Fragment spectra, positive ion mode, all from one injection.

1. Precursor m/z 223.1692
56.9655, 2208 | 57.0343, 3040 = C3H5O+ | 67.0550, 2849 = C5H7+ | 71.0497, 3818 = C4H7O+ | 73.0474, 2423 |
81.0705, 2542 = C6H9+ | 93.0704, 1407 = C7H9+ | 95.0860, 6074 = C7H11+ | 105.0704, 1342 = C8H9+ | 107.0856, 1718 = C8H11+ |
109.1015, 2069 = C8H13+ | 113.0602, 5142 = C6H9O2+ | 119.0856, 1594 = C9H11+ | 121.1011, 1589 = C9H13+ | 131.0018, 4111 |
133.1011, 2458 = C10H13+ | 135.1162, 1243 = C10H15+ | 149.0122, 10000 | 167.0231, 3069 | 207.0322, 1393 |
209.0113, 1276 | 223.1689, 3384 = precursor
Interpretation: Best ion formula, uncertain: C14H23O2+. tR 10.7 min.

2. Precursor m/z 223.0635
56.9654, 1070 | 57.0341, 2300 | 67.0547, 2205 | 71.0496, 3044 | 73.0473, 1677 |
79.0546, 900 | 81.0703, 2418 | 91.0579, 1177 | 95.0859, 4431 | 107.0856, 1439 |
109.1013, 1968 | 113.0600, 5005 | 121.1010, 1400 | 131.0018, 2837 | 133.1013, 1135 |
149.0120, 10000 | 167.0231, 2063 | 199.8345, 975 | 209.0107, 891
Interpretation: By mass alone: 113.0600 C6H9O2+, 107.0856 C8H11+, 95.0859 C7H11+, 81.0703 C6H9+, 79.0546 C6H7+, 71.0496 C4H7O+, 67.0547 C5H7+. tR 10.7 min.

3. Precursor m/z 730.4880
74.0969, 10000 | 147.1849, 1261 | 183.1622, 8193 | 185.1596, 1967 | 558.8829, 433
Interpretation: By mass alone: 74.0969 C4H12N+. Tentative formulas, best first: C42H68NO9+ (score 0.41, explains 52%). tR 10.7 min.

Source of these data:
Organism or sample type: Synechococcus elongatus
MS platform: Q Exactive HF
Preparation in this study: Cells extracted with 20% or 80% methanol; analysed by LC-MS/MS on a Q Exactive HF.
Extract: 20% methanol
Strain: PCC 7942
Genotype: wild type
Dataset: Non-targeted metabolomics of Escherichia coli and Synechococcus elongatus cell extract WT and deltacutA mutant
